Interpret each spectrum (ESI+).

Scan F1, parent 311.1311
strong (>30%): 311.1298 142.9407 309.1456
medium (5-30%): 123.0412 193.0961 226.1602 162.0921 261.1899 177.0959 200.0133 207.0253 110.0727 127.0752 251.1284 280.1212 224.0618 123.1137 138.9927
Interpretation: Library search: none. No confident formula. RT 4.4 min.

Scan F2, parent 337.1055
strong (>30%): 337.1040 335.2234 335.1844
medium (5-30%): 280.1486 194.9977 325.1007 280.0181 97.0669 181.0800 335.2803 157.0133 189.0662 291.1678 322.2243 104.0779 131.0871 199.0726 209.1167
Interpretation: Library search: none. No confident formula. RT 4.4 min.

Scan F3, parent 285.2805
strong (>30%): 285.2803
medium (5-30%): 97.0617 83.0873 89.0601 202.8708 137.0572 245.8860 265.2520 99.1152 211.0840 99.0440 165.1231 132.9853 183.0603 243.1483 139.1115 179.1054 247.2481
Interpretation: Best ion formula, uncertain: C18H37O2+. This scan alone may not settle the call. Much of the strong signal is not assigned to this ion. RT 7.7 min.

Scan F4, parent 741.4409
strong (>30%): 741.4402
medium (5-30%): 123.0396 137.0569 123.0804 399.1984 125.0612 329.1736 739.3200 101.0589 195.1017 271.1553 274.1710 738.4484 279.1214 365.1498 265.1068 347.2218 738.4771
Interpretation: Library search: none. No confident formula. RT 9.6 min.

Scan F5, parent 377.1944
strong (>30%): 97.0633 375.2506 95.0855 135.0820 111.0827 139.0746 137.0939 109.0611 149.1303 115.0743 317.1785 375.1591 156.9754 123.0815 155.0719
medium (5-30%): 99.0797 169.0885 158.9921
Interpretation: Best ion formula, uncertain: C19H30NaO6+. RT 9.7 min.

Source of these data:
Species: Eggerthella lenta
MS platform: maXis
Preparation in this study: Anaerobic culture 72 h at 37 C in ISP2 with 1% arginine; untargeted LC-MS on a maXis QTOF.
Method: maXis
Medium: ISP2 with 1% arginine
Strain: 1160AFAAUCSF
Setting: anaerobic, 37 C
Time: 72 h
Dataset: UCSF E lenta cultures of 30 isolates
Keywords: culture
